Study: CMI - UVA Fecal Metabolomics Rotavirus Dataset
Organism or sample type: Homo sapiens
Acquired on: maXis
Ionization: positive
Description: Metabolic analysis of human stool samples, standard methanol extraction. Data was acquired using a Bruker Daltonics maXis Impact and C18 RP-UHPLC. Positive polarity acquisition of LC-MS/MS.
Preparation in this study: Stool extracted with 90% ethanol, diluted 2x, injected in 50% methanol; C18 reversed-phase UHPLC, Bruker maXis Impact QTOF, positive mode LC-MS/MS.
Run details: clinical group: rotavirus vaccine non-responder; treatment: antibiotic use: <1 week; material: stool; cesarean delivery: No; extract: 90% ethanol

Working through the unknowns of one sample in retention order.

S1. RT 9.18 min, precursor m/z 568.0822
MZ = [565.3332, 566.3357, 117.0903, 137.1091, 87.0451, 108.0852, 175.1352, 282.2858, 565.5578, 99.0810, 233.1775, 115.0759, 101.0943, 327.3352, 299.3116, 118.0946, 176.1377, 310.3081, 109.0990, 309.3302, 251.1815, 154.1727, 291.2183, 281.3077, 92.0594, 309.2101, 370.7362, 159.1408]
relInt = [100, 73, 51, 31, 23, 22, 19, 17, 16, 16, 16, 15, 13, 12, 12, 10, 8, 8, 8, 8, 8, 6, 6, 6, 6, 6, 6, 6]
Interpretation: Small ions: 87.0451 C4H7O2+. No formula scored well. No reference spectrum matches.

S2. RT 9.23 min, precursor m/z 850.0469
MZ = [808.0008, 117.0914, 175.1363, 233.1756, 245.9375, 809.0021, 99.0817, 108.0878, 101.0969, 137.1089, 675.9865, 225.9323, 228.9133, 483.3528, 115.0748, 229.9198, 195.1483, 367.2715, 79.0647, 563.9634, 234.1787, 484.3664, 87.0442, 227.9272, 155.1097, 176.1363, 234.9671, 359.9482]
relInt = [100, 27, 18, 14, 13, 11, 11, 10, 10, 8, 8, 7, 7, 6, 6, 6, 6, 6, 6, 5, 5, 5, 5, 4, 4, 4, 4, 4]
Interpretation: Mass differences fit C3H6 to 808.0008. Small ions: 137.1089 C8H13N2+, 101.0969 C6H13O+, 99.0817 C6H11O+. No formula scored well. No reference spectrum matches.

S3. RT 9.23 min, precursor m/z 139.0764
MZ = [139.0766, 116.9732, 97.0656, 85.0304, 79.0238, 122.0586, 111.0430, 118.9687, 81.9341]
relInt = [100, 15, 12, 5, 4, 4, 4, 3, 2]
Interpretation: Ion C8H11O2+, likely [M+H]+ of C8H10O2; structure open.

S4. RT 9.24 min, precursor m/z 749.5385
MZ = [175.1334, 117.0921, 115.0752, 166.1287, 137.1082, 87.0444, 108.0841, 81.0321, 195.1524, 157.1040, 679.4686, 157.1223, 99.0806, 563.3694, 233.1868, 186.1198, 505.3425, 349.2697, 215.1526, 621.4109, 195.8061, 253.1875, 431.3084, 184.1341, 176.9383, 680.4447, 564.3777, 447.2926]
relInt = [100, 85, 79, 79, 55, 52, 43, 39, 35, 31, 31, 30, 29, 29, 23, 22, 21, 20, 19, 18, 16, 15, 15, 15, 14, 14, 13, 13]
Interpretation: Small ions: 137.1082 C8H13N2+, 117.0921 C6H13O2+, 87.0444 C4H7O2+. No formula scored well. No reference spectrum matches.

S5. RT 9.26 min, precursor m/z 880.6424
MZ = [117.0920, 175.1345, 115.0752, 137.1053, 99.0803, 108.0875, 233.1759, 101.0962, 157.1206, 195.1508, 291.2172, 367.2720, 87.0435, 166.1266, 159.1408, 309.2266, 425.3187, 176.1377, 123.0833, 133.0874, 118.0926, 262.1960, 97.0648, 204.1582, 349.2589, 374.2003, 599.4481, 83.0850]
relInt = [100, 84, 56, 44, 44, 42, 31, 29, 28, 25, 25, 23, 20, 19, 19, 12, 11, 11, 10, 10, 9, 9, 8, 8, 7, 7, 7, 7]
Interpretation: Small ions: 117.0920 C6H13O2+, 87.0435 C4H7O2+, 83.0850 C6H11+. No formula scored well. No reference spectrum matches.

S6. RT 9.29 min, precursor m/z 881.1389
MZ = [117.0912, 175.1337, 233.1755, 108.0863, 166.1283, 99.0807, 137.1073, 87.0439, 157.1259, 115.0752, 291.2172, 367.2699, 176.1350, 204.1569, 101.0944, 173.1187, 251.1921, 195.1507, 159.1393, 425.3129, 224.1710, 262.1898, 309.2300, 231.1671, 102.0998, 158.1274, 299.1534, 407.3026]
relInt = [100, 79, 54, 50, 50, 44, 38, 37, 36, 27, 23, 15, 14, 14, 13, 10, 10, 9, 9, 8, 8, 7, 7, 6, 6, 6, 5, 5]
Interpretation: Small ions: 159.1393 C9H19O2+, 137.1073 C8H13N2+, 87.0439 C4H7O2+. No formula scored well. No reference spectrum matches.

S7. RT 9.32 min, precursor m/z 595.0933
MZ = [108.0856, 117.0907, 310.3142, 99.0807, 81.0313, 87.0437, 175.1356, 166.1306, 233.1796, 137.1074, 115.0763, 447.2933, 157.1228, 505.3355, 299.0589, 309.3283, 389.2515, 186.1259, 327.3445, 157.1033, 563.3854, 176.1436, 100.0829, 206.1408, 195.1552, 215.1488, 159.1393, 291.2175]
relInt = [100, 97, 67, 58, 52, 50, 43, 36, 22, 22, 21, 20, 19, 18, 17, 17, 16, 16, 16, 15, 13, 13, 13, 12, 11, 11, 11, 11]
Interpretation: Small ions: 159.1393 C9H19O2+, 137.1074 C8H13N2+, 115.0763 C6H11O2+, 87.0437 C4H7O2+. No formula scored well. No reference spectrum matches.

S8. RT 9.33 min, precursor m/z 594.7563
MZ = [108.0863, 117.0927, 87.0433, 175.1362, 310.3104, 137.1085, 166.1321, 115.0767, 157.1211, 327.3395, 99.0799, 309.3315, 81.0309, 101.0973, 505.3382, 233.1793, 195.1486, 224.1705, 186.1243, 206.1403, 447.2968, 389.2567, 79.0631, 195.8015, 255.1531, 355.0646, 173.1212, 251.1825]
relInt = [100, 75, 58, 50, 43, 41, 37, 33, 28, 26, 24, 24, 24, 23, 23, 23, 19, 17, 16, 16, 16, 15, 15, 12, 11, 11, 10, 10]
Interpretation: Small ions: 137.1085 C8H13N2+, 115.0767 C6H11O2+, 101.0973 C6H13O+, 87.0433 C4H7O2+. No formula scored well. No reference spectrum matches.

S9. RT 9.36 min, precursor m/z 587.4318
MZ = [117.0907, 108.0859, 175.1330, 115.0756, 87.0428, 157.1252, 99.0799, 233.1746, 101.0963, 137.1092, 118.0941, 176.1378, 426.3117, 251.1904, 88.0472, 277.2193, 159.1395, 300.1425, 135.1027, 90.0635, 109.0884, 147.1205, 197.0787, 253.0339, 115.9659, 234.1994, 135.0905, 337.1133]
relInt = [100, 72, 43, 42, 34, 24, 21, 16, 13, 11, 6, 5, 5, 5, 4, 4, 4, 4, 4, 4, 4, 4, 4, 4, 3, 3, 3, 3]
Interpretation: Tentative composition C36H59O6+. This scan alone may not settle the call. Confidence 0.82.
Annotated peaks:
  99.0799 = C6H11O+
  101.0963 = C6H13O+
  115.0756 = C6H11O2+
  117.0907 = C6H13O2+
  175.1330 = C9H19O3+
  233.1746 = C12H25O4+

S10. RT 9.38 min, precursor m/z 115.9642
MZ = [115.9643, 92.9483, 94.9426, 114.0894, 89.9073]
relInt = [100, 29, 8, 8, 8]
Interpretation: Reads as inorganic or metal-containing ion. This scan alone may not settle the call. Confidence 0.74.

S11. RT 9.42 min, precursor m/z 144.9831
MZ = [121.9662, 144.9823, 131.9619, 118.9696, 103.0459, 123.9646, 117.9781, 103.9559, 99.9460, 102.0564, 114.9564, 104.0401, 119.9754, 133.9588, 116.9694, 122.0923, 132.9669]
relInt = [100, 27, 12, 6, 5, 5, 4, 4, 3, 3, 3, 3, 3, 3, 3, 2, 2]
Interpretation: Reads as inorganic or metal-containing ion. Confidence 0.80.

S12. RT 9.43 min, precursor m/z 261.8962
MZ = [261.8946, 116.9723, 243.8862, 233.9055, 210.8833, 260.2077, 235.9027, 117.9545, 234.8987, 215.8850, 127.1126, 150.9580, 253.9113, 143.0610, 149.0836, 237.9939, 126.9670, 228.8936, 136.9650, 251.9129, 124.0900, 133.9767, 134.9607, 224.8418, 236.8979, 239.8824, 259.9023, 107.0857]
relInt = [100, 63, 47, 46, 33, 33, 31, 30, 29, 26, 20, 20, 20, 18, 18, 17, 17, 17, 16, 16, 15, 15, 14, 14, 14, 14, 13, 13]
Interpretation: Tentative composition C4H2BrNNaO6+. Some main peaks are unassigned, so the spectrum may be mixed.

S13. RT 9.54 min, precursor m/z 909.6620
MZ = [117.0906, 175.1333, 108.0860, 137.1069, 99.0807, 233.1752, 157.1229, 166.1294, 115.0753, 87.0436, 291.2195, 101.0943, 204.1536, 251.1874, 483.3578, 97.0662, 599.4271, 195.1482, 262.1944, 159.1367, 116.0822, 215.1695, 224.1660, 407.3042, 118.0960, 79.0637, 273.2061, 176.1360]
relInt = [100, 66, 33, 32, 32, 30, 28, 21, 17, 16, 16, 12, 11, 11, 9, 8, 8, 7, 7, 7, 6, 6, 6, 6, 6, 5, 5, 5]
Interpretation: Small ions: 97.0662 C6H9O+, 87.0436 C4H7O2+. No formula scored well. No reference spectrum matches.

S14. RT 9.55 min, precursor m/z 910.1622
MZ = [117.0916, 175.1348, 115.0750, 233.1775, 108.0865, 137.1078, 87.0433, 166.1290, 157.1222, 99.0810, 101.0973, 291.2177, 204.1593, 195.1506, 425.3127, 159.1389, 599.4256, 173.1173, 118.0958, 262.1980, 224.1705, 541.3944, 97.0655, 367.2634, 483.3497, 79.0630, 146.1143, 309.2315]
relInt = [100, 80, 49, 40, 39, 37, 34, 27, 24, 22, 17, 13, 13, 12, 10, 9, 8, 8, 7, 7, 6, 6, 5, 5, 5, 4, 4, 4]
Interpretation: Small ions: 137.1078 C8H13N2+, 101.0973 C6H13O+, 87.0433 C4H7O2+. No formula scored well. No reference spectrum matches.

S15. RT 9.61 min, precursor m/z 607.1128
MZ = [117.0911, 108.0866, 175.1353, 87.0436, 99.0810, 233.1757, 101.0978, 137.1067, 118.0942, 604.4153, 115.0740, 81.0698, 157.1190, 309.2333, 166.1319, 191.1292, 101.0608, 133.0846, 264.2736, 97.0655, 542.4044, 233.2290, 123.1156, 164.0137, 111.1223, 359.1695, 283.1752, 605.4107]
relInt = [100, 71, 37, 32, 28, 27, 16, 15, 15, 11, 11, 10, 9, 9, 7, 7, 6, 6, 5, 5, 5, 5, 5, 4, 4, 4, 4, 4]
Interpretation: Small ions: 101.0608 C5H9O2+, 87.0436 C4H7O2+, 81.0698 C6H9+. No formula scored well. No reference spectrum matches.

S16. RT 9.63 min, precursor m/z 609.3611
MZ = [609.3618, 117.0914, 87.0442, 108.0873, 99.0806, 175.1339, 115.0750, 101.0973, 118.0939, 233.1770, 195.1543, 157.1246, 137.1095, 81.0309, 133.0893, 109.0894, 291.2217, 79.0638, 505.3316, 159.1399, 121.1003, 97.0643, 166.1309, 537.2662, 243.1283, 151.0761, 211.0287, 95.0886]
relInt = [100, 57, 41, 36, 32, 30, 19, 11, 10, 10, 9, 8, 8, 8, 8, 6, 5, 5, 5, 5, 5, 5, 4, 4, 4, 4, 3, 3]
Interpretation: Small ions: 101.0973 C6H13O+, 87.0442 C4H7O2+. No formula scored well. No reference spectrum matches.

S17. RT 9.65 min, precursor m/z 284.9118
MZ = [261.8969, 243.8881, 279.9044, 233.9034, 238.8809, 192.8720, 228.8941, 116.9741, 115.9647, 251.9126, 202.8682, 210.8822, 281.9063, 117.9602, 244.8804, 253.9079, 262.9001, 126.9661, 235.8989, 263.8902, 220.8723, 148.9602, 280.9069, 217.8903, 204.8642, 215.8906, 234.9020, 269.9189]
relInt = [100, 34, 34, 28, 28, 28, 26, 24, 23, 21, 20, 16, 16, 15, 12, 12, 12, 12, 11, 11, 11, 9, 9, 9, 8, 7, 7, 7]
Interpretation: Reads as inorganic or metal-containing ion. This scan alone may not settle the call. Confidence 0.77.

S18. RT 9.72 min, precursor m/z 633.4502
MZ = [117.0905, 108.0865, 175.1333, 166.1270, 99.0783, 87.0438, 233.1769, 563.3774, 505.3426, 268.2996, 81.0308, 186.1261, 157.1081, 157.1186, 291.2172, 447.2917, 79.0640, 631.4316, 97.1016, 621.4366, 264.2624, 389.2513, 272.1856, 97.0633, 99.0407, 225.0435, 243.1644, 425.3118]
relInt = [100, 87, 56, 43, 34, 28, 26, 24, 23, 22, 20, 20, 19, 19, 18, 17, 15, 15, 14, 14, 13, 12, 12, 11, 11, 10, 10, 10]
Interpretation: Small ions: 97.1016 C7H13+, 87.0438 C4H7O2+. No formula scored well. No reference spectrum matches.

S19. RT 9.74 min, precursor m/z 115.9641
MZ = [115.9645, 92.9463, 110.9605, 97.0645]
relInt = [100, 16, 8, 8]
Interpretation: Reads as inorganic or metal-containing ion. This scan alone may not settle the call. Confidence 0.68.
